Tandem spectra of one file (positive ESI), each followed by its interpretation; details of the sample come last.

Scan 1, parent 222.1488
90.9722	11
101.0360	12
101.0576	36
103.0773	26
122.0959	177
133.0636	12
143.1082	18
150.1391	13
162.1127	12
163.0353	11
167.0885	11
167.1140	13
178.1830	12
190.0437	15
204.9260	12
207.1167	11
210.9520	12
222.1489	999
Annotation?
Best ion formula, uncertain: C13H20NO2+. Confidence 0.64. RT = 139 s.
Annotated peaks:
  122.0959 C8H12N+
  133.0636 C9H9O+ loss of C4H11NO
  222.1489 C13H20NO2+ precursor

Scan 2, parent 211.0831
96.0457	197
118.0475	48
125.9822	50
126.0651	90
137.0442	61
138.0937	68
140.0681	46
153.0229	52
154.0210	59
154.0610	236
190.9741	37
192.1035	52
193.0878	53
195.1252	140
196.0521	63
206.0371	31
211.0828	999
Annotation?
[M+H]+ of C8H10N4O3; a weak lead is 1,3,7-trimethyluric acid, Cn1c(=O)c2c(nc(O)n2C)n(C)c1=O or something close to it. RT = 137 s

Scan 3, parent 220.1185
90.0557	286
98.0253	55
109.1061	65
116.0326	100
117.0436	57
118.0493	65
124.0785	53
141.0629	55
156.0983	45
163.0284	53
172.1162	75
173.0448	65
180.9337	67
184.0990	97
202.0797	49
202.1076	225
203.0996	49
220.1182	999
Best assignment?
Tentatively pantothenic acid, CC(C)(CO)C(O)C(=O)NCCC(=O)O (C9H17NO5, [M+H]+). RT = 87 s

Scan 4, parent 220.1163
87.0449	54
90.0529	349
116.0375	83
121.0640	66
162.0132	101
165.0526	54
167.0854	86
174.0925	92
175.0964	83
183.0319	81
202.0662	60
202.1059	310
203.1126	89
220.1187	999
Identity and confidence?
Best ion formula, uncertain: C9H18NO5+. This scan alone may not settle the call. RT = 92 s

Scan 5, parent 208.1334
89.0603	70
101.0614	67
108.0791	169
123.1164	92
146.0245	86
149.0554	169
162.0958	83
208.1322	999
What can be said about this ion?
Best ion formula, uncertain: C12H18NO2+. RT = 113 s

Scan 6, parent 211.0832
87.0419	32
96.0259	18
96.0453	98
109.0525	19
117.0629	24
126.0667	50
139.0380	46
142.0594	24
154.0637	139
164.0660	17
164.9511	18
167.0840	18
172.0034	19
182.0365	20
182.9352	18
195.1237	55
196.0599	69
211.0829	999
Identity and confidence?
The ion is C8H11N4O3+. RT = 134 s

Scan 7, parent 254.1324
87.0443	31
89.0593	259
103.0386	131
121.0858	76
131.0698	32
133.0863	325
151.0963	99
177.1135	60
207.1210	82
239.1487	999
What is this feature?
Low-mass fragments fit 103.0386 C4H7O3+, 89.0593 C4H9O2+. No formula scored well. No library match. RT = 130 s

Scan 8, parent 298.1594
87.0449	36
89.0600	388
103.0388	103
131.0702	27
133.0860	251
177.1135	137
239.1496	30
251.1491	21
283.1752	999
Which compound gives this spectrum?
Low-mass fragments fit 103.0388 C4H7O3+, 89.0600 C4H9O2+. No formula scored well. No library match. RT = 143 s

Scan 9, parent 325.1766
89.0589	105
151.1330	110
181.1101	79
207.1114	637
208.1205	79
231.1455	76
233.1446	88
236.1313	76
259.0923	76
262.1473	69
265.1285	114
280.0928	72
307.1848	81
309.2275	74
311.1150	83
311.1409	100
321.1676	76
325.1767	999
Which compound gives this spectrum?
Best ion formula, uncertain: C16H25N2O5+. This scan alone may not settle the call. RT = 144 s

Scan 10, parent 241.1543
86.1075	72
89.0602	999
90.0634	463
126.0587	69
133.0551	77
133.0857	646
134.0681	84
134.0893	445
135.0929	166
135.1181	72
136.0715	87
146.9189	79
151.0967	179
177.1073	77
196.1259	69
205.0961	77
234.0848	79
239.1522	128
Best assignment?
Low-mass fragments fit 89.0602 C4H9O2+. No formula scored well. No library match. RT = 131 s

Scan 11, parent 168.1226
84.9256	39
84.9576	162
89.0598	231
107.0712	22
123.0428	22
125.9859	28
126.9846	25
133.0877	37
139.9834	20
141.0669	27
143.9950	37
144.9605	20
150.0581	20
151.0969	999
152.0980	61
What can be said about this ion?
Tentatively Triethylene glycol, OCCOCCOCCO (C6H14O4, [M+NH4]+). This scan alone may not settle the call. Confidence 0.70. RT = 41 s.
Possible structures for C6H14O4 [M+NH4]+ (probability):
  Triethylene glycol, OCCOCCOCCO: 0.70
  other: 0.30
Annotated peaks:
  89.0598 C4H9O2+ loss of C2H9NO2
  151.0969 C6H15O4+ loss of NH3

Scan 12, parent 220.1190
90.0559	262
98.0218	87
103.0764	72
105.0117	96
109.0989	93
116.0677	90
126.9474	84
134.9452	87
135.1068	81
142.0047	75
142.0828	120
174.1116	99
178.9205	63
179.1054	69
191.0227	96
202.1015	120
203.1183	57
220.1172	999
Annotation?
The ion is C9H18NO5+. This scan alone may not settle the call. RT = 91 s

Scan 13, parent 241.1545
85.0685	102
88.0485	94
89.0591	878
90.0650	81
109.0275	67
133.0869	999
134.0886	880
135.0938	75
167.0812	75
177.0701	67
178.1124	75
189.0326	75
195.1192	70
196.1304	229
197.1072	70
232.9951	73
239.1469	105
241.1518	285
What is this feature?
Best ion formula, uncertain: C12H21N2O3+. RT = 130 s

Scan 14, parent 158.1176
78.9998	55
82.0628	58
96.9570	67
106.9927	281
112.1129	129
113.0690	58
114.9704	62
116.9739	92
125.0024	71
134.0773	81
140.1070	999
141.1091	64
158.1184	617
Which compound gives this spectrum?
Ion C8H16NO2+, likely [M+H]+ of C8H15NO2; structure open. This scan alone may not settle the call. Confidence 0.81. RT = 126 s.
Possible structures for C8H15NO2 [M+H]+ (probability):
  1-[(2S)-2-hydroxypropyl]piperidin-2-one, CC(O)CN1CCCCC1=O: 0.23
  other: 0.77
Annotated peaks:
  140.1070 C8H14NO+ loss of H2O
  158.1184 C8H16NO2+ precursor

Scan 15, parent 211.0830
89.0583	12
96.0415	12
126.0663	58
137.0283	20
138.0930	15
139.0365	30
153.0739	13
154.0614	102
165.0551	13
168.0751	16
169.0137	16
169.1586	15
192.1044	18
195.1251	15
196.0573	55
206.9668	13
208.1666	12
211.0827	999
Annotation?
[M+H]+ of C8H10N4O3; a weak lead is 1,3,7-trimethyluric acid, Cn1c(=O)c2c(nc(O)n2C)n(C)c1=O or something close to it. RT = 135 s

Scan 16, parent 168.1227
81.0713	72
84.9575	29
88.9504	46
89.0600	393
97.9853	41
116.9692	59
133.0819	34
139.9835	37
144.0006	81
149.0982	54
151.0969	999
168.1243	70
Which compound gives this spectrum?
[M+NH4]+ of C6H14O4, probably Triethylene glycol, OCCOCCOCCO. This scan alone may not settle the call. Confidence 0.74. RT = 39 s.
Possible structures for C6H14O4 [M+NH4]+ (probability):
  Triethylene glycol, OCCOCCOCCO: 0.74
  other: 0.26
Annotated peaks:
  89.0600 C4H9O2+ (*CCOCCO)
  151.0969 C6H15O4+ loss of NH3
  168.1243 C6H18NO4+ precursor

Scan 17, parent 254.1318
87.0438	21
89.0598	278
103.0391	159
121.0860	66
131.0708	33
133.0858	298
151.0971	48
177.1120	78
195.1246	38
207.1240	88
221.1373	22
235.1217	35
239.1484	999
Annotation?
No formula scored well. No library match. RT = 131 s

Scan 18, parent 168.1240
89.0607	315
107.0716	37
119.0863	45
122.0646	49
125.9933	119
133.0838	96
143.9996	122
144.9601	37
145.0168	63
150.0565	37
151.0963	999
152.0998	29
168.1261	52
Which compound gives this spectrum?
[M+NH4]+ of C6H14O4, probably Triethylene glycol, OCCOCCOCCO. This scan alone may not settle the call. Confidence 0.72. RT = 35 s.
Possible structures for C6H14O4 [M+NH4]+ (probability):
  Triethylene glycol, OCCOCCOCCO: 0.72
  other: 0.28
Annotated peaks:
  151.0963 C6H15O4+ loss of NH3

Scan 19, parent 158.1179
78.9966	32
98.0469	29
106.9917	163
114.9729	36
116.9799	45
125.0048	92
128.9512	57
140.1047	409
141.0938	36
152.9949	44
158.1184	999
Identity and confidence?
The ion is C8H16NO2+. This scan alone may not settle the call. RT = 127 s

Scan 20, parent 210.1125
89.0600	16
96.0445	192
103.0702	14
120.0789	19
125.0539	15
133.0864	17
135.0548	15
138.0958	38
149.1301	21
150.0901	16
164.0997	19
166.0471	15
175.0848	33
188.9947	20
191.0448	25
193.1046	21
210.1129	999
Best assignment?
Ion C11H16NO3+, likely [M+H]+ of C11H15NO3; structure open. Confidence 0.85. RT = 139 s.
Annotated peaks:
  96.0445 C5H6NO+
  150.0901 C9H12NO+ loss of C2H4O2
  210.1129 C11H16NO3+ precursor

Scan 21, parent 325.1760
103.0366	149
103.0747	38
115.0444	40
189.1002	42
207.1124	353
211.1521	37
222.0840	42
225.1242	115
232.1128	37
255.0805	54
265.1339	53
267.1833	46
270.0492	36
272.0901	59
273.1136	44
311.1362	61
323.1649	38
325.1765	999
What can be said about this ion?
Best ion formula, uncertain: C16H25N2O5+. This scan alone may not settle the call. RT = 145 s

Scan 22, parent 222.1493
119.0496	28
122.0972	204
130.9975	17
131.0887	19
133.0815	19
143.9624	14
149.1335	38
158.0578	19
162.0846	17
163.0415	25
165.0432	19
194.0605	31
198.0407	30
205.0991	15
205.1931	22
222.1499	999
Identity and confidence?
Best ion formula, uncertain: C13H20NO2+. This scan alone may not settle the call. Confidence 0.72. RT = 137 s.
Annotated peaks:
  119.0496 C8H7O+
  122.0972 C8H12N+
  222.1499 C13H20NO2+ precursor

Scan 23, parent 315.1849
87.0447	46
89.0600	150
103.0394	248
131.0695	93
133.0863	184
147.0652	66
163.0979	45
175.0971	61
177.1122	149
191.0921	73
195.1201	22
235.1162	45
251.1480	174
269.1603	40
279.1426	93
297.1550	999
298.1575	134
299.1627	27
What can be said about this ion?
Probably not a sample metabolite as such: magnesium adduct ion, MgC15H31O3S+. Confidence 0.50. RT = 143 s

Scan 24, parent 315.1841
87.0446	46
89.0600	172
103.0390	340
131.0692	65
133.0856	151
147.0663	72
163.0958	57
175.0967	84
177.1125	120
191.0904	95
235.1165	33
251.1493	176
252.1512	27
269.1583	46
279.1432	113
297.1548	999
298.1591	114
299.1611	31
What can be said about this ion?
Probably not a sample metabolite as such: magnesium adduct ion, MgC15H31O3S+. Confidence 0.50. RT = 144 s

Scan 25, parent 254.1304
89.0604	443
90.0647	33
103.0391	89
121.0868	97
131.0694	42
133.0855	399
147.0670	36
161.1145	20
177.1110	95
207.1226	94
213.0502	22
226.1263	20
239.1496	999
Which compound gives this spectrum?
No formula scored well. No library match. RT = 130 s

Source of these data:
Organism: Homo sapiens
Instrument: maXis impact HD
Extract: 90% ethanol-water
Material: stool (fecal swab)
Method: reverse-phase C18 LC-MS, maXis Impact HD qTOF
Data set: American Gut Phase 1 - Metabolomics
